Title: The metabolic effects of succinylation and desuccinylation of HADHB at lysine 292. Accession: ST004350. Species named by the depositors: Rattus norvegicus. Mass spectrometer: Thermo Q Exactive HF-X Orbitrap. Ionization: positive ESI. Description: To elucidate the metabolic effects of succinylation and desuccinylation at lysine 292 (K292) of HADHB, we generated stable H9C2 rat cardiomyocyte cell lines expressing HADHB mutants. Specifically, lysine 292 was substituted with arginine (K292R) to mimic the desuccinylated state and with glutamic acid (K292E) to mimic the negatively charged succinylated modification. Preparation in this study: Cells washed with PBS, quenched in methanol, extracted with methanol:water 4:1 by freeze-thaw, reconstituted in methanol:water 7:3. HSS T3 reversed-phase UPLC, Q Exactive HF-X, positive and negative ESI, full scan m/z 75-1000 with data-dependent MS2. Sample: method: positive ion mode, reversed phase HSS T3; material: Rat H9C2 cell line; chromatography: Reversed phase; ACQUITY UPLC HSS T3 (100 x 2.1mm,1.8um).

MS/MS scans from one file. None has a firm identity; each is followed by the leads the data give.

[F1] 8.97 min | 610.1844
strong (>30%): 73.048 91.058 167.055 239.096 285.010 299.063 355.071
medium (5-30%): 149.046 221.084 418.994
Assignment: No confident match or formula.

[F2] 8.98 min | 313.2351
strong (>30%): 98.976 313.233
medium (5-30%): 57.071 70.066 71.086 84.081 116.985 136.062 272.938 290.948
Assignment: Small ions: 84.081 C5H10N+, 71.086 C5H11+, 70.066 C4H8N+, 57.071 C4H9+. Possible markers: 84.081 (lysine or pipecolate immonium), 70.066 (proline immonium).

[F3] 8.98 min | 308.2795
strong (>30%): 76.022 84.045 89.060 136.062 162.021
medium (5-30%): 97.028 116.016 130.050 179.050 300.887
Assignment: Ion formula probably C16H38NO4+. Some main peaks are unassigned, so the spectrum may be mixed.

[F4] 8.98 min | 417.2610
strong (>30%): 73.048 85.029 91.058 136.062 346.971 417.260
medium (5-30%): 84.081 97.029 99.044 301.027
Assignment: Small ions: 136.062 C5H6N5+, 99.044 C5H7O2+, 97.029 C5H5O2+, 85.029 C4H5O2+, 84.081 C5H10N+. Possible markers: 136.062 (protonated adenine), 84.081 (lysine or pipecolate immonium).

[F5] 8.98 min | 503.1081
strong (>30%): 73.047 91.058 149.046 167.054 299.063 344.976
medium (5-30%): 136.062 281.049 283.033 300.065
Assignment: Small ions: 136.062 C5H6N5+. Possible markers: 136.062 (protonated adenine).

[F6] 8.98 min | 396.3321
strong (>30%): 57.071 [C4H9+] 71.086 [C5H11+] 85.102 [C6H13+] 89.060 [C4H9O2+] 133.086 [C6H13O3+] 136.062
medium (5-30%): 73.066 [C4H9O+] 97.029 [C5H5O2+] 312.853 390.825
Assignment: Ion C20H46NO6+, likely [M+NH4]+ of C20H42O6; structure open. Class: Organooxygen compounds.
Chance of each structure for C20H42O6 [M+NH4]+: 2-[2-[2-[2-(2-decoxyethoxy)ethoxy]ethoxy]ethoxy]ethanol, CCCCCCCCCCOCCOCCOCCOCCOCCO 0.48; CCCCCCCCC(C)OCCOCCOCCOCCOCCO 0.05; none of these 0.47

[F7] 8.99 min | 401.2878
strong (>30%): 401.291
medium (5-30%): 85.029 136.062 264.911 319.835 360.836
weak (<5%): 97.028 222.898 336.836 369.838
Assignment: Small ions: 136.062 C5H6N5+, 85.029 C4H5O2+. Possible markers: 136.062 (protonated adenine).

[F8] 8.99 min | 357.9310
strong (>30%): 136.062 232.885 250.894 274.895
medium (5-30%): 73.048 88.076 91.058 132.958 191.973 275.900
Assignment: Probably not a sample metabolite as such: iron adduct ion, FeC10H8NO8S+.

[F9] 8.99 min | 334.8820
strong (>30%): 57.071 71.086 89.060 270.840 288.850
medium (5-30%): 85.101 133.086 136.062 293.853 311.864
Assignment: Small ions: 89.060 C4H9O2+, 85.101 C6H13+, 71.086 C5H11+, 57.071 C4H9+. Possible markers: 89.060 (polyethylene glycol unit).

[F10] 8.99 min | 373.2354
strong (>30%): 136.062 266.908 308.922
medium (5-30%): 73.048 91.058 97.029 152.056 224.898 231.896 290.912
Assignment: Ion formula probably C18H38KO5+. Another ion of the same compound would help confirm this. Some main peaks are unassigned, so the spectrum may be mixed.

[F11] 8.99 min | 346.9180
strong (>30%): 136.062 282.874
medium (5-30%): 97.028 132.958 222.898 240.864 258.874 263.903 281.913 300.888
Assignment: Likely inorganic or metal-containing ion.

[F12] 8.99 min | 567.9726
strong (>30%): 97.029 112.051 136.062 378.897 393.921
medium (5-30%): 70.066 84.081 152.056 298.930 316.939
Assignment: Small ions: 136.062 C5H6N5+, 112.051 C4H6N3O+, 97.029 C5H5O2+, 84.081 C5H10N+, 70.066 C4H8N+. Possible markers: 136.062 (protonated adenine).

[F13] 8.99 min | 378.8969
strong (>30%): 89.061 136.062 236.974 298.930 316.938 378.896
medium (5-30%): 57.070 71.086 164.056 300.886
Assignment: Small ions: 136.062 C5H6N5+, 89.061 C4H9O2+, 71.086 C5H11+, 57.070 C4H9+. Possible markers: 136.062 (protonated adenine), 89.061 (polyethylene glycol unit).

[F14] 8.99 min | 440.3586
strong (>30%): 57.070 [C4H9+] 71.086 [C5H11+] 89.060 [C4H9O2+] 133.086 [C6H13O3+] 136.062
medium (5-30%): 84.081 85.101 [C6H13+] 97.029 [C5H5O2+] 217.862 301.050
Assignment: Ion C22H50NO7+, likely [M+NH4]+ of C22H46O7; structure open. Class: Organooxygen compounds.
Chance of each structure for C22H46O7 [M+NH4]+: CCCCCCCCCCOCCOCCOCCOCCOCCOCCO 0.53; CC(C)CCCCCCCOCCOCCOCCOCCOCCOCCO 0.05; none of these 0.42

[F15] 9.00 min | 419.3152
strong (>30%): 57.071 [C4H9+] 71.086 [C5H11+] 85.101 [C6H13+] 136.062 149.024 [C8H5O3+]
medium (5-30%): 85.029 [C4H5O2+] 97.029 [C5H5O2+] 298.930 316.938 378.896
Assignment: [M+H]+ of C26H42O4; a weak lead is Maxacalcitol, C=C1C(=CC=C2CCCC3(C)C2CCC3C(C)OCCC(C)(C)O)CC(O)CC1O or something close to it. Class: Benzene and substituted derivatives.
Chance of each structure for C26H42O4 [M+H]+: Maxacalcitol, C=C1C(=CC=C2CCCC3(C)C2CCC3C(C)OCCC(C)(C)O)CC(O)CC1O 0.39; Diisononyl phthalate, CC(C)CCCCCCOC(=O)c1ccccc1C(=O)OCCCCCCC(C)C 0.12; Octyl decyl phthalate, CCCCCCCCCCOC(=O)c1ccccc1C(=O)OCCCCCCCC 0.06; none of these 0.43

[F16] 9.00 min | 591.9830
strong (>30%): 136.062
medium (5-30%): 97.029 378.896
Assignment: Small ions: 136.062 C5H6N5+, 97.029 C5H5O2+. Possible markers: 136.062 (protonated adenine).

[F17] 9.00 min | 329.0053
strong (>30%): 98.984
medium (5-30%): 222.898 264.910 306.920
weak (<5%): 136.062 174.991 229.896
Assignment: Ranked ion formulas (unconfirmed): C12H10O9P+ 0.37.

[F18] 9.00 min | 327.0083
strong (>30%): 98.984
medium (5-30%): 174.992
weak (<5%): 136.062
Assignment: Ion formula probably C9H19Cl3O4P+. Class: Organic phosphoric acids and derivatives.
Chance of each structure for C9H18Cl3O4P [M+H]+: Tris(1-chloro-2-propyl)phosphate, CC(CCl)OP(=O)(OC(C)CCl)OC(C)CCl 0.30; Tris(2-chloropropyl) phosphate, CC(Cl)COP(=O)(OCC(C)Cl)OCC(C)Cl 0.04; none of these 0.66

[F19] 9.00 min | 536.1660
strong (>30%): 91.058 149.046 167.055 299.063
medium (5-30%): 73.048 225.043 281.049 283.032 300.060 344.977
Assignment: Unassigned.

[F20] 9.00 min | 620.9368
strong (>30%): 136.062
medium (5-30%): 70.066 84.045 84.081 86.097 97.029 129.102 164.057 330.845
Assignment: Small ions: 136.062 C5H6N5+, 97.029 C5H5O2+, 86.097 C5H12N+, 84.081 C5H10N+, 84.045 C4H6NO+, 70.066 C4H8N+. Possible markers: 136.062 (protonated adenine).

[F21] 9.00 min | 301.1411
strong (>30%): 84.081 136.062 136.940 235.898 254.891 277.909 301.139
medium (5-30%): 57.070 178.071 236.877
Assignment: Small ions: 136.062 C5H6N5+, 84.081 C5H10N+, 57.070 C4H9+. Possible markers: 136.062 (protonated adenine), 84.081 (lysine or pipecolate immonium).

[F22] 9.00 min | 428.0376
strong (>30%): 136.062
medium (5-30%): 73.047 85.029 [C4H5O2+] 91.058 97.029 [C5H5O2+] 359.032
weak (<5%): 167.054 348.073
Assignment: [M+H]+ of C10H15N5O10P2; probably Adenosine 5'-diphosphate, Nc1ncnc2c1ncn2C1OC(COP(=O)(O)OP(=O)(O)O)C(O)C1O or a near isomer. Class: Purine nucleotides.
Chance of each structure for C10H15N5O10P2 [M+H]+: Adenosine 5'-diphosphate, Nc1ncnc2c1ncn2C1OC(COP(=O)(O)OP(=O)(O)O)C(O)C1O 0.35; Adenosine 3',5'-diphosphate, Nc1ncnc2c1ncn2C1OC(COP(=O)(O)O)C(OP(=O)(O)O)C1O 0.06; none of these 0.59

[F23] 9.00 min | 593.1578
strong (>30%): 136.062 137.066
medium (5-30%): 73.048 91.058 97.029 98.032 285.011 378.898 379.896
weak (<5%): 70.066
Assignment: Small ions: 136.062 C5H6N5+, 97.029 C5H5O2+. Possible markers: 136.062 (protonated adenine).

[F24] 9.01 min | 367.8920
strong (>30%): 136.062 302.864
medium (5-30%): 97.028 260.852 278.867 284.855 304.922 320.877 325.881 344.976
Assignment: Likely inorganic or metal-containing ion.

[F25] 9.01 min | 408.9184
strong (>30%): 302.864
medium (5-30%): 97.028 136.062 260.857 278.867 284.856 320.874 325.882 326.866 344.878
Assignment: Likely inorganic or metal-containing ion.

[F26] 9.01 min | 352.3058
strong (>30%): 57.071 [C4H9+] 71.086 [C5H11+] 89.060 136.062
medium (5-30%): 85.102 [C6H13+] 97.028 [C5H5O2+] 133.086 152.055 195.123 [C8H19O5+] 286.894
Assignment: [M+NH4]+ of C18H38O5; a weak lead is 2-[2-[2-(2-decoxyethoxy)ethoxy]ethoxy]ethanol, CCCCCCCCCCOCCOCCOCCOCCO or something close to it. Class: Organooxygen compounds.
Chance of each structure for C18H38O5 [M+NH4]+: 2-[2-[2-(2-decoxyethoxy)ethoxy]ethoxy]ethanol, CCCCCCCCCCOCCOCCOCCOCCO 0.51; 2-[2-[2-[2-(8-methylnonoxy)ethoxy]ethoxy]ethoxy]ethanol, CC(C)CCCCCCCOCCOCCOCCOCCO 0.08; none of these 0.41

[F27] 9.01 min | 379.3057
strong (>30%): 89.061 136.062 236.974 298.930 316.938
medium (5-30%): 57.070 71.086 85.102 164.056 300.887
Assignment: Ion formula probably C20H43O6+. Some main peaks are unassigned, so the spectrum may be mixed.

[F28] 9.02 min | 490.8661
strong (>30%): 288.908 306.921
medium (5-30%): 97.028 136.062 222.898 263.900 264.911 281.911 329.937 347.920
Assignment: Likely inorganic or metal-containing ion.

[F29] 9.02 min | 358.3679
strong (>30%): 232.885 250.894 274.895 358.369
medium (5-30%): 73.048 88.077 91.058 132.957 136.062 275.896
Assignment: The ion is C22H48NO2+. A better scan would help confirm this. Some main peaks are unassigned, so the spectrum may be mixed.

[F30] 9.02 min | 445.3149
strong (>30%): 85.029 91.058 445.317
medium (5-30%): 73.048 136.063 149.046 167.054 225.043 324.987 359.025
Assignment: Ion formula probably C22H46NaO7+. Another ion of the same compound would help confirm this.

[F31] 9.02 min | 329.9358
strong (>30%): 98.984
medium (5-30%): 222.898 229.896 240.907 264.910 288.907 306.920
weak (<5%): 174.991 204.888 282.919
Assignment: Likely inorganic or metal-containing ion.

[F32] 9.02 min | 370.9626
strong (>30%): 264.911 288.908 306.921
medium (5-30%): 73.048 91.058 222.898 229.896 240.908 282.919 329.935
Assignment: Likely inorganic or metal-containing ion.

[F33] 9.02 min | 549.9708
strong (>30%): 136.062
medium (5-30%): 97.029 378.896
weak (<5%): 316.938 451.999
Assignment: Small ions: 136.062 C5H6N5+, 97.029 C5H5O2+. Possible markers: 136.062 (protonated adenine).

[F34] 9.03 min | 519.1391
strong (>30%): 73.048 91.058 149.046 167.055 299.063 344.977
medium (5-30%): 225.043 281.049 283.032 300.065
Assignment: Unknown.
